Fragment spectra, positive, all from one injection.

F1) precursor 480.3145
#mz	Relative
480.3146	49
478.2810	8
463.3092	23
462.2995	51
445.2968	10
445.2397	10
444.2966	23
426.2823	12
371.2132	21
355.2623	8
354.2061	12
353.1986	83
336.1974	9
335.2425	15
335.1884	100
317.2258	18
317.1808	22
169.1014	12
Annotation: Best ion formula, uncertain: C27H46NO4S+. This scan alone may not settle the call. tR 5.4 min.

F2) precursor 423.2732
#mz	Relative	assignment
423.2740	100	precursor
421.2564	7
407.2666	8
406.2642	31
405.2621	76	C24H37O5+ loss of H2O
388.2602	7
387.2508	12	C24H35O4+ loss of 2 H2O
371.2578	9
355.2650	10
353.2580	7
351.2291	11
342.2468	8
341.2466	21	C23H33O2+ loss of CH6O4
323.2373	12
159.1192	7
145.0993	11
131.0852	11	C10H11+
130.0665	20
Annotation: Composition C24H39O6+; not identified further. This scan alone may not settle the call. tR 5.4 min.

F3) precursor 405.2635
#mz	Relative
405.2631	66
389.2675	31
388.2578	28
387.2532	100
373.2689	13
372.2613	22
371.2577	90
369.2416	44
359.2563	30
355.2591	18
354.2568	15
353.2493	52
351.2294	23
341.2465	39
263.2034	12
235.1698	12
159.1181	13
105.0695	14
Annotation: Composition C24H37O5+; not identified further. tR 5.4 min.

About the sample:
Organism: Mus musculus
Instrument: maXis
Preparation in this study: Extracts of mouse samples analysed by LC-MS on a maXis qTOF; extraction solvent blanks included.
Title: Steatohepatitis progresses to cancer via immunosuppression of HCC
